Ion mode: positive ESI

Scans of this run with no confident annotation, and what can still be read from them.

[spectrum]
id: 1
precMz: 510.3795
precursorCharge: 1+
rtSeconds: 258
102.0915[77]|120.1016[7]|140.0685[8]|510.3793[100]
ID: Formula candidates: C29H52NO6+ (score 0.75, explains 65%). If C29H52NO6+: assigned ions: 120.1016 C5H14NO2+, 102.0915 C5H12NO+. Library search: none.

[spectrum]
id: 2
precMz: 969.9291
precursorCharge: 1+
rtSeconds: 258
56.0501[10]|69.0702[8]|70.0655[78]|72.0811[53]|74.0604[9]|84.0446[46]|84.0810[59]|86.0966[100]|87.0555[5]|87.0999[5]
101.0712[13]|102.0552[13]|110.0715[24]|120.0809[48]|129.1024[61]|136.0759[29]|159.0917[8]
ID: By mass alone: 159.0917 C10H11N2+, 136.0759 C8H10NO+, 129.1024 C6H13N2O+, 120.0809 C8H10N+, 110.0715 C5H8N3+, 102.0552 C4H8NO2+, 101.0712 C4H9N2O+, 86.0966 C5H12N+, 84.0810 C5H10N+, 84.0446 C4H6NO+, 74.0604 C3H8NO+, 72.0811 C4H10N+, 70.0655 C4H8N+, 69.0702 C5H9+, 56.0501 C3H6N+. Commonly read as 136.0759 (tyrosine immonium), 120.0809 (phenylalanine immonium), 110.0715 (histidine immonium), though other structures fit. No confident formula. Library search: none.

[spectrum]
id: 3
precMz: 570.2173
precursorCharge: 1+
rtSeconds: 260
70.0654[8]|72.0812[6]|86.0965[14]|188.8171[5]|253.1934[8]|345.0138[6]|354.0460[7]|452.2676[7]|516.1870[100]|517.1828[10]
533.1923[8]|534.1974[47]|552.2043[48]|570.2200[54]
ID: Mass differences fit 2 H2O to 534.1974, 3 H2O to 516.1870. By mass alone: 86.0965 C5H12N+, 72.0812 C4H10N+, 70.0654 C4H8N+. No confident formula. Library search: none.

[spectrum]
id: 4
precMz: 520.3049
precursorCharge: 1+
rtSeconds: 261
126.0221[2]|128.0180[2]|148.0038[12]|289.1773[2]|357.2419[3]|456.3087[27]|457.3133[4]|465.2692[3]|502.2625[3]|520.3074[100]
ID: C27H47NNaO5S+; most likely C27H47NO5S as [M+Na]+. No structure assigned. Class: Steroids and steroid derivatives. Estimated probability 0.74.
Annotated peaks: 520.3074: C27H47NNaO5S+ precursor | 465.2692: C26H41O5S+ | 456.3087: C26H43NNaO4+ | 357.2419: C21H34NaO3+ | 289.1773: C16H26NaO3+ | 126.0221: C2H8NO3S+

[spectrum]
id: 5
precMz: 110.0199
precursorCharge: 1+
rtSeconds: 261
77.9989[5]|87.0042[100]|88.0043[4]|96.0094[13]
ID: Reads as magnesium adduct ion (MgC2H4N3O+). A better scan would help confirm this. Estimated probability 0.90.

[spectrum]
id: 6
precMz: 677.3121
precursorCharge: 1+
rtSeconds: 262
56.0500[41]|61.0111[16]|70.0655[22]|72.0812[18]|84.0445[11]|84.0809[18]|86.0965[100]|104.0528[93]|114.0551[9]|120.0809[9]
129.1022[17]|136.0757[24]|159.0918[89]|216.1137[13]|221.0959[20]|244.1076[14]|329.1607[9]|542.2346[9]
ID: By mass alone: 159.0918 C10H11N2+, 136.0757 C8H10NO+, 129.1022 C6H13N2O+, 120.0809 C8H10N+, 114.0551 C5H8NO2+, 86.0965 C5H12N+, 84.0809 C5H10N+, 84.0445 C4H6NO+, 72.0812 C4H10N+, 70.0655 C4H8N+, 56.0500 C3H6N+. Commonly read as 159.0918 (tryptophan immonium), 136.0757 (tyrosine immonium), 86.0965 (leucine or isoleucine immonium), though other structures fit. No confident formula. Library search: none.

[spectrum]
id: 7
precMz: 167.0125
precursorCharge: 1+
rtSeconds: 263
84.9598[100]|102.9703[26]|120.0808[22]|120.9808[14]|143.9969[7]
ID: Reads as calcium adduct ion (CaC5H7N2O2+). Estimated probability 0.86.

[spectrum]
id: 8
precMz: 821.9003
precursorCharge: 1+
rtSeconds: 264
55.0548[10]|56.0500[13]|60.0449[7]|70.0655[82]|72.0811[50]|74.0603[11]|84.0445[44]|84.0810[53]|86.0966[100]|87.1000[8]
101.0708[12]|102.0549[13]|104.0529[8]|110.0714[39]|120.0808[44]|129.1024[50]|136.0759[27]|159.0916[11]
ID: By mass alone: 159.0916 C10H11N2+, 136.0759 C8H10NO+, 129.1024 C6H13N2O+, 120.0808 C8H10N+, 110.0714 C5H8N3+, 102.0549 C4H8NO2+, 101.0708 C4H9N2O+, 86.0966 C5H12N+, 84.0810 C5H10N+, 84.0445 C4H6NO+, 74.0603 C3H8NO+, 72.0811 C4H10N+, 70.0655 C4H8N+, 60.0449 C2H6NO+, 56.0500 C3H6N+, 55.0548 C4H7+. Commonly read as 136.0759 (tyrosine immonium), 120.0808 (phenylalanine immonium), 110.0714 (histidine immonium), though other structures fit. No confident formula. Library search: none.
